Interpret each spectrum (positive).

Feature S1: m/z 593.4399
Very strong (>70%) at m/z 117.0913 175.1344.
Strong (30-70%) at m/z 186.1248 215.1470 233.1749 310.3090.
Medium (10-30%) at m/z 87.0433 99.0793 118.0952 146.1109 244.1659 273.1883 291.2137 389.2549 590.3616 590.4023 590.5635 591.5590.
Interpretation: Tentatively the lipid HexCer 24:1;O3 (C30H57NO9, [M+NH4]+). A better scan would help confirm this. Observed at 9.2 min.
Annotated peaks: 87.0433: C4H7O2+; 99.0793: C6H11O+; 117.0913: C6H13O2+; 175.1344: C12H17N+•; 233.1749: C12H25O4+; 310.3090: C20H40NO+; 389.2549: C20H37O7+

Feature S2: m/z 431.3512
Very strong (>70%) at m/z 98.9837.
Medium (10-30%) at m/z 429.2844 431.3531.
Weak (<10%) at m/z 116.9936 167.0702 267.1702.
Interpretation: Ion formula probably C28H47O3+. A better scan would help confirm this. Much of the strong signal is not assigned to this ion. Observed at 9.2 min.

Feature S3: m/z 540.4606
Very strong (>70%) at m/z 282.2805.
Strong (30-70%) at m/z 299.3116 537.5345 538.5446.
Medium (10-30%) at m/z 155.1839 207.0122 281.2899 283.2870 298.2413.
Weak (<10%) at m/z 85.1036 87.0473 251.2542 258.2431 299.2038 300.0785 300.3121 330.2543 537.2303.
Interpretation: Ion formula C32H62NO5+; adduct and structure open. A better scan would help confirm this. Much of the strong signal is not assigned to this ion. Observed at 9.3 min.

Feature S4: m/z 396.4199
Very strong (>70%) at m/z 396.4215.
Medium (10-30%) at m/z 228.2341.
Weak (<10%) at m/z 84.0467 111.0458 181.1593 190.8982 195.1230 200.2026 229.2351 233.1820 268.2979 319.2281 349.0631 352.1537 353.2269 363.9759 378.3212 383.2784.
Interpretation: Ion formula probably C26H54NO+. A better scan would help confirm this. Observed at 9.4 min.

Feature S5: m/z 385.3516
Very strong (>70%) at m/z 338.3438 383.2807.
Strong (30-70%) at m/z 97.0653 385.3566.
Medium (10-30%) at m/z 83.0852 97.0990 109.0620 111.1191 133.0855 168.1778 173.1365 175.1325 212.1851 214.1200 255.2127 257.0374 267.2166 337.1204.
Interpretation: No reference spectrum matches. Formula: undetermined. Small ions: 97.0653 C6H9O+, 83.0852 C6H11+. Observed at 9.4 min.

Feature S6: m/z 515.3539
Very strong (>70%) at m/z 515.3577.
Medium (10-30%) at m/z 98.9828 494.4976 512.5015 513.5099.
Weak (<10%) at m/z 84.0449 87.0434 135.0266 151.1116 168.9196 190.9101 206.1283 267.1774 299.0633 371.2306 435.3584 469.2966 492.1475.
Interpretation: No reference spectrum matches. Formula: undetermined. Small ions: 87.0434 C4H7O2+, 84.0449 C4H6NO+. Observed at 9.4 min.

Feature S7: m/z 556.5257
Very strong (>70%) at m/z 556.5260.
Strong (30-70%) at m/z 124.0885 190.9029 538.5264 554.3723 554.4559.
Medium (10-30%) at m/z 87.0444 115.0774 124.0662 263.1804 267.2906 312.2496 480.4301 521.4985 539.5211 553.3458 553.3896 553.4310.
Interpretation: Ion formula C34H70NO4+; adduct and structure open. A better scan would help confirm this. Much of the strong signal is not assigned to this ion. Observed at 9.4 min.

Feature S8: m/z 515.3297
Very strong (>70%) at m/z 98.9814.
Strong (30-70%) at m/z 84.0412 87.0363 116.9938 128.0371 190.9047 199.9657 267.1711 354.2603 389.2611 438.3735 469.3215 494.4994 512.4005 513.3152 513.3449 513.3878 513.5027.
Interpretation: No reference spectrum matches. Formula: undetermined. Precursor loses CH2O2 to 469.3215. Observed at 9.5 min.

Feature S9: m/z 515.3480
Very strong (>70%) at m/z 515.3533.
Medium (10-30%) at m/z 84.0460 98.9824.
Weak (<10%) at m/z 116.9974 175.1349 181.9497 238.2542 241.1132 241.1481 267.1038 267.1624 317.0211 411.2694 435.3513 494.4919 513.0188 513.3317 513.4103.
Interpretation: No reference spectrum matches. Formula: undetermined. Observed at 9.5 min.

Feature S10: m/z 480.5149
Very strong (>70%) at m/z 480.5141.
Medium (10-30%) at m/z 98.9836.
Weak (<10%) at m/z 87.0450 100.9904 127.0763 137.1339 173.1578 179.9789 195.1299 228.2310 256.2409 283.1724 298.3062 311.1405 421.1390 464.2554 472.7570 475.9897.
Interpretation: Ion formula probably C32H66NO+. A better scan would help confirm this. Observed at 9.5 min.

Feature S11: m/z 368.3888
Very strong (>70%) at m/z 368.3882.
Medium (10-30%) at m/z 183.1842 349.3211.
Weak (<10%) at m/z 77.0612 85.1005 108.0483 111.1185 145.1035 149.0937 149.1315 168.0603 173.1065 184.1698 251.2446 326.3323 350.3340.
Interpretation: Ion formula C24H50NO+; adduct and structure open. A better scan would help confirm this. Observed at 9.5 min.

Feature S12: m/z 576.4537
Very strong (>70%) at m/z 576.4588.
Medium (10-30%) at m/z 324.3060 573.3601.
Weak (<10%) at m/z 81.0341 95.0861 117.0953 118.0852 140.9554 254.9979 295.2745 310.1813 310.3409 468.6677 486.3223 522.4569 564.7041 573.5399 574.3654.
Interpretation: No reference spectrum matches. Formula: undetermined. Small ions: 118.0852 C5H12NO2+, 95.0861 C7H11+, 81.0341 C5H5O+. Observed at 9.5 min.

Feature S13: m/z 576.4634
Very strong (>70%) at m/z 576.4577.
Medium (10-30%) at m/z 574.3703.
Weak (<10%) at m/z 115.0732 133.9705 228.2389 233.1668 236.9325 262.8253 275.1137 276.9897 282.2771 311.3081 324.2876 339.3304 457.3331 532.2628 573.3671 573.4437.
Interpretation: Ion formula probably C33H63NNaO5+. This ion alone may not settle the call. Observed at 9.5 min.

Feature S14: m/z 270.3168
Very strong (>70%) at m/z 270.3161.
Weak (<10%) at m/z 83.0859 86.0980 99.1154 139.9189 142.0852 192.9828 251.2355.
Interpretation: Ion formula probably C18H40N+. A better scan would help confirm this. Observed at 9.6 min.

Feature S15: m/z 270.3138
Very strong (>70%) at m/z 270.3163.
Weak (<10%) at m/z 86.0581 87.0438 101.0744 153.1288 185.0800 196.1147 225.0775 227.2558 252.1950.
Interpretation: Ion formula probably C18H40N+. A better scan would help confirm this. Observed at 9.6 min.

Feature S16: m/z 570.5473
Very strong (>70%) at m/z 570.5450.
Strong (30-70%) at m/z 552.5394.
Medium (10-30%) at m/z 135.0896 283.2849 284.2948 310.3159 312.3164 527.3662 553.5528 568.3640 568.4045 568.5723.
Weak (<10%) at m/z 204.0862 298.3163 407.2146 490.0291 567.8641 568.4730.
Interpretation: Ion formula C35H72NO4+; adduct and structure open. A better scan would help confirm this. Observed at 9.7 min.

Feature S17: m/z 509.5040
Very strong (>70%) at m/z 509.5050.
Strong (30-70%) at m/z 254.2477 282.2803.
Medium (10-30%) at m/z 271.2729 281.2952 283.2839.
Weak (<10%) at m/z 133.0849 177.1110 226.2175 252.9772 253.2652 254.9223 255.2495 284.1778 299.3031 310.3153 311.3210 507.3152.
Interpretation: Ion formula probably C32H65N2O2+. A better scan would help confirm this. Observed at 9.7 min.
Annotated peaks: 226.2175: C14H28NO+; 254.2477: C16H32NO+; 271.2729: C16H35N2O+; 281.2952: C18H37N2+; 282.2803: C18H36NO+; 509.5050: precursor
Structure candidates for C32H64N2O2 [M+H]+, most likely first: N-[2-(tetradecanoylamino)ethyl]hexadecanamide, CCCCCCCCCCCCCCCC(=O)NCCNC(=O)CCCCCCCCCCCCC: 0.11; N-[4-(tetradecanoylamino)butyl]tetradecanamide, CCCCCCCCCCCCCC(=O)NCCCCNC(=O)CCCCCCCCCCCCC: 0.03; other: 0.86

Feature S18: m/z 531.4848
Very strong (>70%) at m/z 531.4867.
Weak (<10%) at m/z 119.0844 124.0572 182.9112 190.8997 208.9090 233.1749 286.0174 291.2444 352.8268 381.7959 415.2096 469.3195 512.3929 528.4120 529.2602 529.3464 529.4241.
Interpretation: Ion formula probably C32H64N2NaO2+. This ion alone may not settle the call. Observed at 9.7 min.

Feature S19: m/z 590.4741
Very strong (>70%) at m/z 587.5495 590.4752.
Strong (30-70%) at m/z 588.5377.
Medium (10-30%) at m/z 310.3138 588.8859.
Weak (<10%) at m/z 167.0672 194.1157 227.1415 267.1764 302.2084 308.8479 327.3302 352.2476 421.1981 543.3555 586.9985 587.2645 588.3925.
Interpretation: Ion formula probably C34H65NNaO5+. This ion alone may not settle the call. Much of the strong signal is not assigned to this ion. Observed at 9.7 min.

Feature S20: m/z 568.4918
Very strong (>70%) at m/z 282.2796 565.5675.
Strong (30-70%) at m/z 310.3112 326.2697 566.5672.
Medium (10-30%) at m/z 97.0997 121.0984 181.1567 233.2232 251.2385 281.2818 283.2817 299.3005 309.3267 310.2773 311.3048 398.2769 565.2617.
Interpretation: Ion formula probably C34H66NO5+. Observed at 9.7 min.

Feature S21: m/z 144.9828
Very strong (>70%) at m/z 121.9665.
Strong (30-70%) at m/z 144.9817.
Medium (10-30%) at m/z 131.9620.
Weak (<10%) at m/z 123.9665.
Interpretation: Likely inorganic or metal-containing ion. Observed at 9.9 min.

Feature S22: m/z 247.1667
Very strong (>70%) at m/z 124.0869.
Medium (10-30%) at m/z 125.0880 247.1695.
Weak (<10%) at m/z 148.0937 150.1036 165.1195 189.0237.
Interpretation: Ion formula C12H19N6+; adduct and structure open. A better scan would help confirm this. Observed at 10.0 min.
Annotated peaks: 124.0869: C6H10N3+

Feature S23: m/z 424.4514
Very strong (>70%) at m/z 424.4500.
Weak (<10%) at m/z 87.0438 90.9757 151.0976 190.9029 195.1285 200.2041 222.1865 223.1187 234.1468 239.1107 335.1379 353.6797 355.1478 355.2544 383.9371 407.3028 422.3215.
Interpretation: Ion formula probably C28H58NO+. A better scan would help confirm this. Observed at 10.0 min.

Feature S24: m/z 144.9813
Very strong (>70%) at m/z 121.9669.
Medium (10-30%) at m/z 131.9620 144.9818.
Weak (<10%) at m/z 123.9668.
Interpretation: Likely inorganic or metal-containing ion. Observed at 10.0 min.

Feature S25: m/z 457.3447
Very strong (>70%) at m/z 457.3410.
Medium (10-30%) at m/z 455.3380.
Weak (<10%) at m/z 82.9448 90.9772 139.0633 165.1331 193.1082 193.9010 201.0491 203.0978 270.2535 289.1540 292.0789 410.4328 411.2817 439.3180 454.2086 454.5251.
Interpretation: Ion formula probably C28H45N2O3+. A better scan would help confirm this. Observed at 10.0 min.

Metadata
Organism or sample type: Homo sapiens
Acquired on: maXis impact HD
Preparation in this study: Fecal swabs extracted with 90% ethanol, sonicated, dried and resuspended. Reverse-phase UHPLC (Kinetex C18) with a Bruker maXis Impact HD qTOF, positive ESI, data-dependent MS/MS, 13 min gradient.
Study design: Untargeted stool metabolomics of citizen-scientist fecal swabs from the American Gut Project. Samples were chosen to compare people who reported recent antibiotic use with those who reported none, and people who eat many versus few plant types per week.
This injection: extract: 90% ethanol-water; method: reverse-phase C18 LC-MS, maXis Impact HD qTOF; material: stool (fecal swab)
Data set: American Gut Phase 1 - Metabolomics
Accession: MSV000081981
